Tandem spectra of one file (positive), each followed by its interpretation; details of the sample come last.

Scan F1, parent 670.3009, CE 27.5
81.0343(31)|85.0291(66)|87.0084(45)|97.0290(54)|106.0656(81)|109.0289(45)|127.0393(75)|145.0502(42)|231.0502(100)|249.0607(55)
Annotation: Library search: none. Ranked ion formulas (unconfirmed): C39H44NO9+ (score 0.48, explains 80%). Fragments with one fitting formula: 145.0502 C6H9O4+, 127.0393 C6H7O3+, 109.0289 C6H5O2+, 106.0656 C7H8N+, 97.0290 C5H5O2+, 87.0084 C3H3O3+, 85.0291 C4H5O2+.

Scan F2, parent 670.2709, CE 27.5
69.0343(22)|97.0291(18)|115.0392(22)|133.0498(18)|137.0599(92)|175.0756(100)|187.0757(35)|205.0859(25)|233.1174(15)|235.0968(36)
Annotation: Tentatively COc1cc(C2OCC3C(c4ccc(OC5OC(COC6OCC(O)(CO)C6O)C(O)C(O)C5O)c(OC)c4)OCC23)ccc1O or a related isomer (C31H40O15, [M+NH4]+). Class: Lignan glycosides.
Candidates for C31H40O15 [M+NH4]+, with the chance of each: 0.24 COc1cc(C2OCC3C(c4ccc(OC5OCC(O)(CO)C5O)c(OC)c4)OCC23)ccc1OC1OC(CO)C(O)C(O)C1O; 0.06 COc1cc(C2OCC3C(c4ccc(OC5OC(COC6OCC(O)(CO)C6O)C(O)C(O)C5O)c(OC)c4)OCC23)ccc1O; 0.05 COc1cc(C2OCC3C(c4ccc(OC5OC(CO)C(O)C(O)C5OC5OCC(O)(CO)C5O)c(OC)c4)OCC23)ccc1O; 0.65 other
Assigned peaks: m/z 235.0968 C13H15O4+; m/z 233.1174 C14H17O3+; m/z 205.0859 C12H13O3+; m/z 187.0757 C12H11O2+; m/z 175.0756 C11H11O2+; m/z 137.0599 C8H9O2+; m/z 133.0498 C5H9O4+; m/z 115.0392 C5H7O3+; m/z 97.0291 C5H5O2+; m/z 69.0343 C4H5O+

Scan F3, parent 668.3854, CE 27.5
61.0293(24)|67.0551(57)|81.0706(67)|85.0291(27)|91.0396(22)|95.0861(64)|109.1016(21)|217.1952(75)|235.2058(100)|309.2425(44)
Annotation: Tentative composition C31H58NO14+.
Assigned peaks: m/z 309.2425 C19H33O3+; m/z 235.2058 C16H27O+; m/z 217.1952 C16H25+; m/z 109.1016 C8H13+; m/z 95.0861 C7H11+; m/z 91.0396 C3H7O3+; m/z 85.0291 C4H5O2+; m/z 81.0706 C6H9+; m/z 67.0551 C5H7+; m/z 61.0293 C2H5O2+

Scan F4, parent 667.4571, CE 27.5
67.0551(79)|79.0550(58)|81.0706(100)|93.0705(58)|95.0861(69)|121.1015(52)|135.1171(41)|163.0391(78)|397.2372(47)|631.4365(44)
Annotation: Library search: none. Formula: undetermined. Losses from the precursor: 2 H2O to 631.4365. Fragments with one fitting formula: 135.1171 C10H15+, 121.1015 C9H13+, 95.0861 C7H11+, 93.0705 C7H9+.

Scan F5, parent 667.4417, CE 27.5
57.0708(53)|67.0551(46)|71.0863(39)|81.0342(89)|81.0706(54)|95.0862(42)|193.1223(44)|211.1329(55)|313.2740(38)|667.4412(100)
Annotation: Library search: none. Formula: undetermined. Fragments with one fitting formula: 95.0862 C7H11+.

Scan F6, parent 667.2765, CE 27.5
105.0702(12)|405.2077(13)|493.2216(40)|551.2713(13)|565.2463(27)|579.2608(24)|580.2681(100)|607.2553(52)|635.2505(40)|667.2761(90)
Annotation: Ion C37H39N4O8+, likely [M+H]+ of C37H38N4O8; structure open.
Assigned peaks: m/z 667.2761 C37H39N4O8+ (precursor); m/z 635.2505 C36H35N4O7+ (loss of CH4O); m/z 607.2553 C35H35N4O6+ (loss of C2H4O2); m/z 579.2608 C34H35N4O5+ (loss of C3H4O3); m/z 565.2463 C33H33N4O5+; m/z 493.2216 C27H31N3O6+•; m/z 105.0702 C8H9+

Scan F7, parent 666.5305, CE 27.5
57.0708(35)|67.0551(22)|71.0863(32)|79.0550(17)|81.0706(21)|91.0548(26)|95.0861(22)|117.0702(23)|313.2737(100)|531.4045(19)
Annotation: Tentative composition C39H72NO7+.
Assigned peaks: m/z 313.2737 C19H37O3+; m/z 117.0702 C9H9+; m/z 95.0861 C7H11+; m/z 91.0548 C7H7+; m/z 81.0706 C6H9+; m/z 79.0550 C6H7+; m/z 71.0863 C5H11+; m/z 67.0551 C5H7+; m/z 57.0708 C4H9+

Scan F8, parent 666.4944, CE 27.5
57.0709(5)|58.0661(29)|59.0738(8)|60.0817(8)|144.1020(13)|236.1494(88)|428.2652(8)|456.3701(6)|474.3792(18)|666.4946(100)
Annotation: Tentative composition C38H68NO8+.
Assigned peaks: m/z 666.4946 C38H68NO8+ (precursor); m/z 474.3792 C26H52NO6+; m/z 456.3701 C26H50NO5+; m/z 428.2652 C22H38NO7+; m/z 236.1494 C10H22NO5+; m/z 144.1020 C7H14NO2+; m/z 60.0817 C3H10N+; m/z 58.0661 C3H8N+; m/z 57.0709 C4H9+

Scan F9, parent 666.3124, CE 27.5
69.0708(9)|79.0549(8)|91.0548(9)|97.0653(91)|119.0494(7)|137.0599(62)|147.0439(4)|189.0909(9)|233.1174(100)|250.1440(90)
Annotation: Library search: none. Ranked ion formulas (unconfirmed): C33H48NO13+ (score 0.63, explains 78%). Under C33H48NO13+: fragment formulas: 250.1440 C14H20NO3+, 233.1174 C14H17O3+, 189.0909 C12H13O2+, 147.0439 C9H7O2+, 137.0599 C8H9O2+, 119.0494 C8H7O+, 97.0653 C6H9O+, 91.0548 C7H7+, 79.0549 C6H7+, 69.0708 C5H9+.

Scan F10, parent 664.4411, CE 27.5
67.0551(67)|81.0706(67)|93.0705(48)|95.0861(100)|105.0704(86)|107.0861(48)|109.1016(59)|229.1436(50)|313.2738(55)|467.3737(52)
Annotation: Tentative composition C37H62NO9+.
Assigned peaks: m/z 467.3737 C28H51O5+; m/z 313.2738 C19H37O3+; m/z 229.1436 C12H21O4+; m/z 109.1016 C8H13+; m/z 107.0861 C8H11+; m/z 105.0704 C8H9+; m/z 95.0861 C7H11+; m/z 93.0705 C7H9+; m/z 81.0706 C6H9+; m/z 67.0551 C5H7+

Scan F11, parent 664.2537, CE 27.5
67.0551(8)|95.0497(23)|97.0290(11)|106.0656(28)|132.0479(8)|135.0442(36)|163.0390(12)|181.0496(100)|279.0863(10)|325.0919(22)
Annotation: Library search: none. Ranked ion formulas (unconfirmed): C39H38NO9+ (score 0.41, explains 82%). Fragments with one fitting formula: 106.0656 C7H8N+, 97.0290 C5H5O2+, 95.0497 C6H7O+.

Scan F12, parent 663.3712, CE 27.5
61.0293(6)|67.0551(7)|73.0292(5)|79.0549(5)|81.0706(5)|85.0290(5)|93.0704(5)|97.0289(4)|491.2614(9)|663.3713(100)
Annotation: Tentative composition C34H56NaO11+.
Assigned peaks: m/z 663.3713 C34H56NaO11+ (precursor); m/z 491.2614 C25H40NaO8+; m/z 97.0289 C5H5O2+; m/z 93.0704 C7H9+; m/z 85.0290 C4H5O2+; m/z 81.0706 C6H9+; m/z 79.0549 C6H7+; m/z 73.0292 C3H5O2+; m/z 67.0551 C5H7+; m/z 61.0293 C2H5O2+

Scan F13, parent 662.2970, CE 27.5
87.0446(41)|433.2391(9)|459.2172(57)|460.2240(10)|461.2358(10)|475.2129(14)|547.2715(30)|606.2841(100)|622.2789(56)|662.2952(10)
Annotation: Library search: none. Formula: undetermined. Losses from the precursor: C8H13NO5 to 459.2172. Fragments with one fitting formula: 87.0446 C4H7O2+.

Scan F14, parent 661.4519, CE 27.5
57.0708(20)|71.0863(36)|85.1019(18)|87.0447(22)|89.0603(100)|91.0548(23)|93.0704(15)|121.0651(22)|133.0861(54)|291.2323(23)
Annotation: Tentatively CCCCCCCCCc1ccc(OCCOCCOCCOCCOCCOCCOCCOCCOCCOCCO)cc1 or a related isomer (C35H64O11, [M+H]+).
Candidates for C35H64O11 [M+H]+, with the chance of each: 0.41 CCCCCCCCCc1ccc(OCCOCCOCCOCCOCCOCCOCCOCCOCCOCCO)cc1; 0.04 CCCCCCCCCc1ccccc1OCCOCCOCCOCCOCCOCCOCCOCCOCCOCCO; 0.55 other
Assigned peaks: m/z 291.2323 C19H31O2+; m/z 133.0861 C6H13O3+; m/z 121.0651 C8H9O+; m/z 93.0704 C7H9+; m/z 91.0548 C7H7+; m/z 89.0603 C4H9O2+; m/z 87.0447 C4H7O2+; m/z 85.1019 C6H13+; m/z 71.0863 C5H11+; m/z 57.0708 C4H9+

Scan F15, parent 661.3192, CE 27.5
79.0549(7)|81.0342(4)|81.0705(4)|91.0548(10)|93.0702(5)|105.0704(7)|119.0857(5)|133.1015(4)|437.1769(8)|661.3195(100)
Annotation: Ion C33H50NaO12+, likely [M+Na]+ of C33H50O12; structure open.
Assigned peaks: m/z 661.3195 C33H50NaO12+ (precursor); m/z 133.1015 C10H13+; m/z 119.0857 C9H11+; m/z 105.0704 C8H9+; m/z 93.0702 C7H9+; m/z 91.0548 C7H7+; m/z 81.0705 C6H9+; m/z 81.0342 C5H5O+; m/z 79.0549 C6H7+

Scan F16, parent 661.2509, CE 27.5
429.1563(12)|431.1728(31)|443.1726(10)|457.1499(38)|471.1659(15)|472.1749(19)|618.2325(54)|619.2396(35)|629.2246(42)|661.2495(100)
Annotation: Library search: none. Ranked ion formulas (unconfirmed): C34H37N4O10+ (score 0.09, explains 97%). Losses from the precursor: CH4O to 629.2246.

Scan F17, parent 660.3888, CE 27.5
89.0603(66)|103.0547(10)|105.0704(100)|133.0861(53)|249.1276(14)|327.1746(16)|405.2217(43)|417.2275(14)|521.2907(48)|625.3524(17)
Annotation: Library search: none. Formula: undetermined. Losses from the precursor: H2O + NH3 to 625.3524. Fragments with one fitting formula: 133.0861 C6H13O3+, 105.0704 C8H9+, 103.0547 C8H7+, 89.0603 C4H9O2+.

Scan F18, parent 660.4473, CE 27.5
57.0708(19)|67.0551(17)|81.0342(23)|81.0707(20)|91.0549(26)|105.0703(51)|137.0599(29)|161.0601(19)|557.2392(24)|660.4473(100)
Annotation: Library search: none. Ranked ion formulas (unconfirmed): C38H62NO8+ (score 0.90, explains 69%). If right, neutral C38H61NO8, [M+H]+. Under C38H62NO8+: fragment formulas: 161.0601 C10H9O2+, 137.0599 C8H9O2+, 105.0703 C8H9+, 91.0549 C7H7+, 81.0707 C6H9+, 81.0342 C5H5O+, 67.0551 C5H7+, 57.0708 C4H9+.

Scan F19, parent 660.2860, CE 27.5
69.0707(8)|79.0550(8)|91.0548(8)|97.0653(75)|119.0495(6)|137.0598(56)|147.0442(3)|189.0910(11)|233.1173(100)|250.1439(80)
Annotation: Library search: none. Ranked ion formulas (unconfirmed): C30H46NO15+ (score 0.87, explains 85%). If right, neutral C30H42O15, [M+NH4]+. Under C30H46NO15+: assigned ions: 250.1439 C14H20NO3+, 233.1173 C14H17O3+, 189.0910 C12H13O2+, 137.0598 C8H9O2+, 119.0495 C8H7O+, 97.0653 C6H9O+, 91.0548 C7H7+, 79.0550 C6H7+, 69.0707 C5H9+.

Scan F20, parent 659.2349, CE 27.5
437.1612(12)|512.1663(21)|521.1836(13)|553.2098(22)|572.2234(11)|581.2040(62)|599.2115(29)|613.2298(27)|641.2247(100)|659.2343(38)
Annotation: [M+H]+ of C34H34N4O10, probably Cc1c(CCC(=O)O)c2cc3[nH]c(cc4nc(cc5nc(cc1[nH]2)C(=O)C5(C)CC(=O)O)C(=O)C4(C)CC(=O)O)c(C)c3CCC(=O)O.
Candidates for C34H34N4O10 [M+H]+, with the chance of each: 0.72 Cc1c(CCC(=O)O)c2cc3[nH]c(cc4nc(cc5nc(cc1[nH]2)C(=O)C5(C)CC(=O)O)C(=O)C4(C)CC(=O)O)c(C)c3CCC(=O)O; 0.28 other
Assigned peaks: m/z 659.2343 C34H35N4O10+ (precursor); m/z 641.2247 C34H33N4O9+ (loss of H2O); m/z 613.2298 C33H33N4O8+ (loss of CH2O2); m/z 581.2040 C32H29N4O7+ (loss of C2H6O3); m/z 521.1836 C30H25N4O5+; m/z 512.1663 C25H26N3O9+

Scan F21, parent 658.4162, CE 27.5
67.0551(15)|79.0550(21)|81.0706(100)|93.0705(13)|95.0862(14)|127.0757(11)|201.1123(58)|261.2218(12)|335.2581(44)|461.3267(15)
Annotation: Ion C34H60NO11+, likely [M+NH4]+ of C34H56O11; structure open.
Assigned peaks: m/z 461.3267 C28H45O5+; m/z 335.2581 C21H35O3+; m/z 261.2218 C18H29O+; m/z 201.1123 C10H17O4+; m/z 127.0757 C7H11O2+; m/z 95.0862 C7H11+; m/z 93.0705 C7H9+; m/z 81.0706 C6H9+; m/z 79.0550 C6H7+; m/z 67.0551 C5H7+

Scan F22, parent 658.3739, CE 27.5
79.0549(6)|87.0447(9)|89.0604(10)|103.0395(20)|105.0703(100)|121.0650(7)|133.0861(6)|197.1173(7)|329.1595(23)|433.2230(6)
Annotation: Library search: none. Ranked ion formulas (unconfirmed): C40H52NO7+ (score 0.68, explains 89%). Under C40H52NO7+: fragment formulas: 433.2230 C24H33O7+, 329.1595 C16H25O7+, 197.1173 C11H17O3+, 121.0650 C8H9O+, 105.0703 C8H9+, 103.0395 C4H7O3+, 87.0447 C4H7O2+, 79.0549 C6H7+.

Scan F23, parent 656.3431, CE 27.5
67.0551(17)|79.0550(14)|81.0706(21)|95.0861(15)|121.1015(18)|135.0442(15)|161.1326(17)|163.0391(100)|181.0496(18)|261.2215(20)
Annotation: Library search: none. Ranked ion formulas (unconfirmed): C36H50NO10+ (score 0.59, explains 84%). Under C36H50NO10+: fragments: 261.2215 C18H29O+, 181.0496 C9H9O4+, 163.0391 C9H7O3+, 161.1326 C12H17+, 135.0442 C8H7O2+, 121.1015 C9H13+, 95.0861 C7H11+, 81.0706 C6H9+, 79.0550 C6H7+, 67.0551 C5H7+.

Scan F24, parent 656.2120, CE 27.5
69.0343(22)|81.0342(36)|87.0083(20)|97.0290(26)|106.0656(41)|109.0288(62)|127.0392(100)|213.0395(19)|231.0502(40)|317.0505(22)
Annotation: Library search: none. Ranked ion formulas (unconfirmed): C36H34NO11+ (score 0.23, explains 73%). Fragments with one fitting formula: 127.0392 C6H7O3+, 109.0288 C6H5O2+, 106.0656 C7H8N+, 97.0290 C5H5O2+, 87.0083 C3H3O3+.

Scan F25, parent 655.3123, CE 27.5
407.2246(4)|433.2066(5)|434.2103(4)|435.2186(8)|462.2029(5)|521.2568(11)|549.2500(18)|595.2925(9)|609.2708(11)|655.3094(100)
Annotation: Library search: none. Formula: undetermined. Losses from the precursor: C2H6O to 609.2708, C2H4O2 to 595.2925.

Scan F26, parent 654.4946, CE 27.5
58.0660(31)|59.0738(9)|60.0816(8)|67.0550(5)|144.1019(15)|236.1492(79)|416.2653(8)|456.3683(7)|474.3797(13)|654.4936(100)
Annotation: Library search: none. Formula: undetermined. Fragments with one fitting formula: 144.1019 C7H14NO2+.

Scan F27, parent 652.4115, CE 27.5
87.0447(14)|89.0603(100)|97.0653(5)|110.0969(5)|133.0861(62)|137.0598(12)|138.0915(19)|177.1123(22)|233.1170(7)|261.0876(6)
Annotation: [M+NH4]+ of C28H58O15, probably HO-PEG14-OH, OCCOCCOCCOCCOCCOCCOCCOCCOCCOCCOCCOCCOCCOCCO.
Candidates for C28H58O15 [M+NH4]+, with the chance of each: 0.81 HO-PEG14-OH, OCCOCCOCCOCCOCCOCCOCCOCCOCCOCCOCCOCCOCCOCCO; 0.19 other
Assigned peaks: m/z 233.1170 C14H17O3+; m/z 177.1123 C8H17O4+; m/z 137.0598 C8H9O2+; m/z 133.0861 C6H13O3+; m/z 97.0653 C6H9O+; m/z 89.0603 C4H9O2+; m/z 87.0447 C4H7O2+

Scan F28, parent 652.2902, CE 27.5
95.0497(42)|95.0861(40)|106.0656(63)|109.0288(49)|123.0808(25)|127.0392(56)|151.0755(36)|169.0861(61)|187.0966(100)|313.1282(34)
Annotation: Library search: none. Ranked ion formulas (unconfirmed): C39H42NO8+ (score 0.55, explains 87%). If right, neutral C39H41NO8, [M+H]+. Under C39H42NO8+: fragment formulas: 313.1282 C15H21O7+, 187.0966 C9H15O4+, 169.0861 C9H13O3+, 151.0755 C9H11O2+, 127.0392 C6H7O3+, 123.0808 C8H11O+, 109.0288 C6H5O2+, 106.0656 C7H8N+, 95.0861 C7H11+, 95.0497 C6H7O+.

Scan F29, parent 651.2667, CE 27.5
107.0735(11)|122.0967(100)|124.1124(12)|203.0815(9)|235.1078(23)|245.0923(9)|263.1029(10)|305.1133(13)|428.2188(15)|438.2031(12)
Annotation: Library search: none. Ranked ion formulas (unconfirmed): C33H39N4O10+ (score 0.28, explains 100%). Fragments with one fitting formula: 124.1124 C8H14N+, 122.0967 C8H12N+.

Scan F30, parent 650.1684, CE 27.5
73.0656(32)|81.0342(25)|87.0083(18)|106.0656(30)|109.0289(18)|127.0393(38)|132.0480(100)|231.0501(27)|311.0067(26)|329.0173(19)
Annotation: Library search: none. Formula: undetermined. Fragments with one fitting formula: 127.0393 C6H7O3+, 109.0289 C6H5O2+, 106.0656 C7H8N+, 87.0083 C3H3O3+, 81.0342 C5H5O+.

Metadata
Species named by the depositors: Adiantum capillus-veneris
Instrument: Q Exactive
Project: Reference metabolome of Adiantum capillus-veneris, several tissues, redundant spectra removed
